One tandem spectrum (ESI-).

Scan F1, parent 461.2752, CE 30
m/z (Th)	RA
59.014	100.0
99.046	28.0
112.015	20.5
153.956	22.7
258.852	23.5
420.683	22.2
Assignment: Formula candidates: C23H41O9- 0.35. The spectrum may be mixed. tR 7 s.

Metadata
Sample origin: Caenorhabditis elegans
MS platform: Thermo Orbitrap ID-X Tribrid
Material: whole worms (day 1 adults)
Medium: NGM plates with OP50, 51 mM NaCl
Time: day 1 adult
Genotype: wild type
Method: negative mode lipidomics, C18
Sample: sample source: C.Elegans tissue
Study: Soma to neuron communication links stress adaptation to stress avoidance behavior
